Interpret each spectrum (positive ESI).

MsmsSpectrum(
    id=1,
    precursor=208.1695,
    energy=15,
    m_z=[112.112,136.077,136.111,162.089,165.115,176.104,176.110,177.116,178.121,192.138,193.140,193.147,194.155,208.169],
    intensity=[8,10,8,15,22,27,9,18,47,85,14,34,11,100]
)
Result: Ion formula probably C13H22NO+. This scan alone may not settle the call. Retention 649 s.

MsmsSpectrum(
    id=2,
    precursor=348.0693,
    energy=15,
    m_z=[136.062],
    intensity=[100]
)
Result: [M+H]+ of C10H14N5O7P; probably adenosine 5'-monophosphate, Nc1ncnc2c1ncn2C1OC(COP(=O)(O)O)C(O)C1O or a near isomer. Estimated probability 0.82. Retention 650 s.
Peaks: 136.062: C5H6N5+
Chance of each structure for C10H14N5O7P [M+H]+: adenosine 5'-monophosphate, Nc1ncnc2c1ncn2C1OC(COP(=O)(O)O)C(O)C1O (0.29); 3'-AMP, Nc1ncnc2c1ncn2C1OC(CO)C(OP(=O)(O)O)C1O (0.05); 2'-Adenylic acid, Nc1ncnc2c1ncn2C1OC(CO)C(O)C1OP(=O)(O)O (0.04); none of these (0.62)

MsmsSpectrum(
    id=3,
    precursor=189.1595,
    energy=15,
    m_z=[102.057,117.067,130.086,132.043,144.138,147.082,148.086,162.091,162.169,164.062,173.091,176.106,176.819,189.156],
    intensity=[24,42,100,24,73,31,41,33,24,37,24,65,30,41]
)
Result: Ion formula probably C9H21N2O2+. Some main peaks are unassigned, so the spectrum may be mixed. Retention 653 s.

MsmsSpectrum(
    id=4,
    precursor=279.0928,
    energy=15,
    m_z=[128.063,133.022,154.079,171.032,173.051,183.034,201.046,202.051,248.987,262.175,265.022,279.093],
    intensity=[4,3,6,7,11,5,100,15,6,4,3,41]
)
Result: Ion formula probably C18H16OP+. This spectrum alone may not be enough to confirm it. Estimated probability 0.67. Retention 662 s.
Peaks: 201.046: C12H10OP+ loss of C6H6; 279.093: precursor
Chance of each structure for C18H15OP [M+H]+: Triphenylphosphine oxide, O=P(c1ccccc1)(c1ccccc1)c1ccccc1 (0.47); none of these (0.53)

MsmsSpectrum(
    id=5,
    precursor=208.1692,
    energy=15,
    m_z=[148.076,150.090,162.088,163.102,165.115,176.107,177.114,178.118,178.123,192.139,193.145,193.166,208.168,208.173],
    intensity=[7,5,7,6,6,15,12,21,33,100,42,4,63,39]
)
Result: Ion formula probably C13H22NO+. This scan alone may not settle the call. Estimated probability 0.80. Retention 671 s.
Peaks: 178.123: C11H16NO+ loss of C2H6; 192.139: C12H18NO+ loss of CH4; 208.168: precursor
Chance of each structure for C13H21NO [M+H]+: CC(C)(C)c1cccc(C(C)(C)CO)n1 (in silico) (0.06); 2,6-ditert-butyl-1H-pyridin-4-one, CC(C)(C)c1cc(=O)cc(C(C)(C)C)[nH]1 (0.05); none of these (0.89)

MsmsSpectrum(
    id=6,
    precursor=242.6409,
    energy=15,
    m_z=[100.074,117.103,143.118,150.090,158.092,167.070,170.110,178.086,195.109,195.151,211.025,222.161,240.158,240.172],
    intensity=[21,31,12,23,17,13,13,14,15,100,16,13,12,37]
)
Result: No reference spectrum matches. Formula: undetermined. Retention 675 s.

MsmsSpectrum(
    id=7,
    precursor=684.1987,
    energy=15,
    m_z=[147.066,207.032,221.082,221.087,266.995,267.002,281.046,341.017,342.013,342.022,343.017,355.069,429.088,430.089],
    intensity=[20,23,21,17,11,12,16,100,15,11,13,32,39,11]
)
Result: Likely siloxane background ion. Estimated probability 0.95. Retention 676 s.

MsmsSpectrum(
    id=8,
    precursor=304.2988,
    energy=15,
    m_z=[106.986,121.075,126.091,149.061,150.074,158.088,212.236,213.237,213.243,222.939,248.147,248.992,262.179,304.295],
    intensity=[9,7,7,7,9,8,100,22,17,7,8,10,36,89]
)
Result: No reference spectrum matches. Formula: undetermined. Retention 678 s.

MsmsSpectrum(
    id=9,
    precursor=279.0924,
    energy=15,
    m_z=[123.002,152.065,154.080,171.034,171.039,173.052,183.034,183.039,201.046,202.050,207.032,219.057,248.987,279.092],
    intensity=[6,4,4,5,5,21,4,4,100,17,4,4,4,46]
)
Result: [M+H]+ of C18H15OP; best candidate, uncertain: Triphenylphosphine oxide, O=P(c1ccccc1)(c1ccccc1)c1ccccc1. Likely class: Benzene and substituted derivatives. This scan alone may not settle the call. Estimated probability 0.60. Retention 679 s.
Peaks: 201.046: C12H10OP+ loss of C6H6; 279.092: precursor
Chance of each structure for C18H15OP [M+H]+: Triphenylphosphine oxide, O=P(c1ccccc1)(c1ccccc1)c1ccccc1 (0.60); none of these (0.40)

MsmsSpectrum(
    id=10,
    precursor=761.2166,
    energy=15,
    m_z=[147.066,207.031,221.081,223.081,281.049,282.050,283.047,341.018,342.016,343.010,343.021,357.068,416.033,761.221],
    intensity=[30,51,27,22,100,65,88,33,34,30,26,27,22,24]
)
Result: Likely siloxane background ion. This scan alone may not settle the call. Estimated probability 0.93. The spectrum may be mixed. Retention 680 s.

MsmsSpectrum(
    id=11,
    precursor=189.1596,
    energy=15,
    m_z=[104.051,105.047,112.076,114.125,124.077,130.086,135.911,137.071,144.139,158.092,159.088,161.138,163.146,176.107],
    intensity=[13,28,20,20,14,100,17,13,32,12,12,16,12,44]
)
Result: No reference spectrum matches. Formula: undetermined. Precursor loses CH3NO to 144.139, C3H9N to 130.086. By mass alone: 144.139 C8H18NO+. Retention 686 s.

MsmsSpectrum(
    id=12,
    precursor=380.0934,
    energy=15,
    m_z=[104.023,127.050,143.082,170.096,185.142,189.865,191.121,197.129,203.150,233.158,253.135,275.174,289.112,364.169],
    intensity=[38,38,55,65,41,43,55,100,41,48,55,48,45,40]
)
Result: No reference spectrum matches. Candidate ion formulas, none certain: C16H19ClN5O2S+ 0.27. By mass alone: 170.096 C12H12N+, 127.050 C5H7N2O2+. Retention 696 s.

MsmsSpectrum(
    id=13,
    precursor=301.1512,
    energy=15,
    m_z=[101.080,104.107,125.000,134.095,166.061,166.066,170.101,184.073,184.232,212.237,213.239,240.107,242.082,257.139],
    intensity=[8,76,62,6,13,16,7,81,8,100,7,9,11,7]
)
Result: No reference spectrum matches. Formula: undetermined. By mass alone: 104.107 C5H14NO+. Retention 700 s.

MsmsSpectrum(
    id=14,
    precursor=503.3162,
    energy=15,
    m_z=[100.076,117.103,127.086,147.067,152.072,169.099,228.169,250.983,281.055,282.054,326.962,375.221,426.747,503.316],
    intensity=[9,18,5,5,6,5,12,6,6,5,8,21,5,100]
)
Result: Ion formula probably C30H45O6+. The selected precursor is its M+2 isotope peak. Retention 701 s.

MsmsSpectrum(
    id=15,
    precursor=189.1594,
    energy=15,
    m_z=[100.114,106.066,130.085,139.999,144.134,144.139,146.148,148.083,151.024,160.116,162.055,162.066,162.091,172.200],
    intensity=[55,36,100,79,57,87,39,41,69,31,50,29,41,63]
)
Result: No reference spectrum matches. Formula: undetermined. Precursor loses CH3NO to 144.139. By mass alone: 144.139 C8H18NO+. Retention 704 s.

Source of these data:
Mass spectrometer: Waters SYNAPT G2-S
